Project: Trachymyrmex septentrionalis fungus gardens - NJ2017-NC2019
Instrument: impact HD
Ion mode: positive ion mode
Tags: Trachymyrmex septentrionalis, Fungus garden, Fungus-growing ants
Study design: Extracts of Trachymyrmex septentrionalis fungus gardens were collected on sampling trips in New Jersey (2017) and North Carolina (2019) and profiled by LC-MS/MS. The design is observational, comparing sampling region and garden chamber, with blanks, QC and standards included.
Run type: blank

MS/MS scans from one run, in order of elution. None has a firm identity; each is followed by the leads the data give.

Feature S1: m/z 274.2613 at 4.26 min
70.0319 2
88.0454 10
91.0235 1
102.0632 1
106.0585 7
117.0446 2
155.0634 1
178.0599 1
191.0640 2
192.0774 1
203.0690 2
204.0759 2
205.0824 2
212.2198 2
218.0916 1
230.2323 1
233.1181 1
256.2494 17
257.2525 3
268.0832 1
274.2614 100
Precursor loses H2O to 256.2494. No formula scored well. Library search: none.

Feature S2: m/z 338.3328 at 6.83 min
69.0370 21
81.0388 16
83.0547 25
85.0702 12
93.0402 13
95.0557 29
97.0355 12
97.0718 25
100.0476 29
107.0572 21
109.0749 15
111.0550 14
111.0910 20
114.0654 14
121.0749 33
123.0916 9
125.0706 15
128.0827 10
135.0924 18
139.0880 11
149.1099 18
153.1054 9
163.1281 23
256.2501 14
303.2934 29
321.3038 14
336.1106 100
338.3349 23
Small ions: 125.0706 C6H9N2O+, 123.0916 C7H11N2+, 111.0550 C5H7N2O+. No formula scored well. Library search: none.

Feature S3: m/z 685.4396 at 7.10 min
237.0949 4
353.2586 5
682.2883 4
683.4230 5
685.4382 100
Best ion formula, uncertain: C42H63NaO4P+. This ion alone may not settle the call.

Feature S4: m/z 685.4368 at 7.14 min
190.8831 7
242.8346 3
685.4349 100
Ion formula C42H63NaO4P+; adduct and structure open. This ion alone may not settle the call.

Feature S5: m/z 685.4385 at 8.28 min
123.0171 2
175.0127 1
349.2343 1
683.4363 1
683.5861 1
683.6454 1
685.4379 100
Best ion formula, uncertain: C42H63NaO4P+. This ion alone may not settle the call.

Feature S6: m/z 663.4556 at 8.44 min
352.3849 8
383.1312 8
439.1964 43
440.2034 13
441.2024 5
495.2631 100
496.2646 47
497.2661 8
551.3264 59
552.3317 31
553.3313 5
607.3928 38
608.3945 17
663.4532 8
Ion formula C42H64O4P+; adduct and structure open. A better scan would help confirm this.

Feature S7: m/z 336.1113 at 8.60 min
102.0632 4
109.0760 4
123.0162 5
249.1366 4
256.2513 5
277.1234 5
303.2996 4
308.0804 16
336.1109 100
Precursor loses C2H4 to 308.0804. Small ions: 109.0760 C6H9N2+. No formula scored well. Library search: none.

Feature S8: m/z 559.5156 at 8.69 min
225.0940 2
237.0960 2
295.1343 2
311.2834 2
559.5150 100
Likely inorganic or metal-containing ion. A better scan would help confirm this. (p = 0.78)

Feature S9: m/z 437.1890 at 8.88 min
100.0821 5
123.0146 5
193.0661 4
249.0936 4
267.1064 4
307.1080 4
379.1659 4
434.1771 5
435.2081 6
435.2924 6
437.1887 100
Best ion formula, uncertain: C25H29N2O3S+. A better scan would help confirm this.

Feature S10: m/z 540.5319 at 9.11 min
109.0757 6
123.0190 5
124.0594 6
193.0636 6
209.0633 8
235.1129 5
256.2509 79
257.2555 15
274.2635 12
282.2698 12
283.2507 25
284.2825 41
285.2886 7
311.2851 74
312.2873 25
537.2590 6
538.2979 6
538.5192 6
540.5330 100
Small ions: 123.0190 C5H3N2O2+, 109.0757 C6H9N2+. No formula scored well. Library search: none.

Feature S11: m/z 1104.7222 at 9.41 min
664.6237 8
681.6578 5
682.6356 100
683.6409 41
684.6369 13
[M+H]+ of C54H106NO19P; a weak lead is MIPC-D (C24), CCCCCCCCCCCCCCCCCCCCCC(O)C(O)C(=O)NC(COP(=O)(O)OC1C(O)C(O)C(O)C(O)C1OC1OC(CO)C(O)C(O)C1O)C(O)C(O)CCCCCCCCCCCCCC or something close to it. (p = 0.52).
Peak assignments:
  m/z 664.6237 C42H82NO4+
  m/z 682.6356 C42H84NO5+
Structure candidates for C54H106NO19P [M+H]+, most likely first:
  10% MIPC-D (C24), CCCCCCCCCCCCCCCCCCCCCC(O)C(O)C(=O)NC(COP(=O)(O)OC1C(O)C(O)C(O)C(O)C1OC1OC(CO)C(O)C(O)C1O)C(O)C(O)CCCCCCCCCCCCCC
  90% other

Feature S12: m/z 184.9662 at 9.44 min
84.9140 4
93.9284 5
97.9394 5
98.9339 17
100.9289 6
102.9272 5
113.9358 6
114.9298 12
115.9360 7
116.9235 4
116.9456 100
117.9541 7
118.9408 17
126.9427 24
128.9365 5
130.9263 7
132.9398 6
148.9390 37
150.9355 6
Likely inorganic or metal-containing ion. (p = 0.80)

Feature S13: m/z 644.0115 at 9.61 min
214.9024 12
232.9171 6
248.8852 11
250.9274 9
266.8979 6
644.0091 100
Likely inorganic or metal-containing ion. (p = 0.65)
